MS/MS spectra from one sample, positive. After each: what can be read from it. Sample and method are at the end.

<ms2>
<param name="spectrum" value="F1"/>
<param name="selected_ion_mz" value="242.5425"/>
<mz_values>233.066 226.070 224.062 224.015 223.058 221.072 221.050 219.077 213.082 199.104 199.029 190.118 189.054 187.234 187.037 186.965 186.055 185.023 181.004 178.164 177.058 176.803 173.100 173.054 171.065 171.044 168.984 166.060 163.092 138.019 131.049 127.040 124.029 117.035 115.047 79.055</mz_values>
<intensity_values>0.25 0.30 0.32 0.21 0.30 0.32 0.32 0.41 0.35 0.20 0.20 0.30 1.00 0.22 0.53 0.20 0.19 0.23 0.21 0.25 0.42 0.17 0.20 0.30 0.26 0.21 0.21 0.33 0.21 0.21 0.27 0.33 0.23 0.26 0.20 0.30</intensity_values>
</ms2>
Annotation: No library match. Formula: undetermined. RT 100 s.

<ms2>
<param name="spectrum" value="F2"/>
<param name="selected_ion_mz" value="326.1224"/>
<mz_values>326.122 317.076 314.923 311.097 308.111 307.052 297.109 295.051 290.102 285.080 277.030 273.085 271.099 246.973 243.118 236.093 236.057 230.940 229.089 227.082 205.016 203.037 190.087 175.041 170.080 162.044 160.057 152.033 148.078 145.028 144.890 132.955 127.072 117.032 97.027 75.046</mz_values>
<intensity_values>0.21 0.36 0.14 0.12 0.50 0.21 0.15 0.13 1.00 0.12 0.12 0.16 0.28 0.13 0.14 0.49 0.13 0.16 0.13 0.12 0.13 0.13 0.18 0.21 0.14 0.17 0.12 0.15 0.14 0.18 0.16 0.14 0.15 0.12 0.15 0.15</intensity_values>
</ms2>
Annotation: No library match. Tentative formulas, best first: C13H21NNaO7+ (59% of fragment height). Neutral losses: H2O to 308.111, 2 H2O to 290.102. RT 87 s.

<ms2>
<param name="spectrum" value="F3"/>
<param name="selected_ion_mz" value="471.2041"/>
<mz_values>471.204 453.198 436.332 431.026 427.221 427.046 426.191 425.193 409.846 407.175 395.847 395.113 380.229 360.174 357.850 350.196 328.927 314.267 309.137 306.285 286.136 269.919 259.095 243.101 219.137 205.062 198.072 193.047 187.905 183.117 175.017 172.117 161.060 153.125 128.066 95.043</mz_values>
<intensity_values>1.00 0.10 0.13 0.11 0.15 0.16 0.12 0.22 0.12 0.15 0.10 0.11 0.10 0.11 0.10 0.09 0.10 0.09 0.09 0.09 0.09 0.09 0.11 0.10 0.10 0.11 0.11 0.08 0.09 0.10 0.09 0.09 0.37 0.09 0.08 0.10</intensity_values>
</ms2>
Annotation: The ion is C26H31O8+. This scan alone may not settle the call. RT 291 s.

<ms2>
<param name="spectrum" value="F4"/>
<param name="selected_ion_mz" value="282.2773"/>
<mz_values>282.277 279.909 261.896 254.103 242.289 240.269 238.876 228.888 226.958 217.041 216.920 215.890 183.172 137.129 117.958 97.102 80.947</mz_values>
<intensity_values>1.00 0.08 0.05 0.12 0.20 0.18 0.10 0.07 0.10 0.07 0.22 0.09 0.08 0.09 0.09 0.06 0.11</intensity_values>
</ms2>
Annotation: Ion formula probably C18H36NO+. This scan alone may not settle the call. RT 828 s.

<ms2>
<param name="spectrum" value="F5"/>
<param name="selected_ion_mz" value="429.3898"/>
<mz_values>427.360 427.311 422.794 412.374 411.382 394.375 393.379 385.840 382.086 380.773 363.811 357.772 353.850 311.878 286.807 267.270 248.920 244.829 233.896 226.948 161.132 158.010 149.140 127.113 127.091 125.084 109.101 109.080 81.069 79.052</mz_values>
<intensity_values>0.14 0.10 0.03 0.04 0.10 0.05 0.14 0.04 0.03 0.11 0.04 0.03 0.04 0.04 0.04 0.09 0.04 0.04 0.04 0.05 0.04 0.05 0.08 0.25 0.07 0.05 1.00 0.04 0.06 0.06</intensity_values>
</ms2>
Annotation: Ion formula probably C26H53O4+. This scan alone may not settle the call. RT 686 s.
Peak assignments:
81.069: C6H9+
109.101: C8H13+
127.113: C8H15O+
267.270: C18H35O+
411.382: C26H51O3+

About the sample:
Species: Citrus sinensis
Mass spectrometer: maXis 4G
Preparation in this study: Plant tissue extracted with ethanol; LC-MS on a Bruker maXis 4G QTOF, samples run in plates.
Run details: material: Leaf; hlb disease rating: 3; strain: Parson Brown; health: Sick; genotype: rootstock: Sour Orange
Data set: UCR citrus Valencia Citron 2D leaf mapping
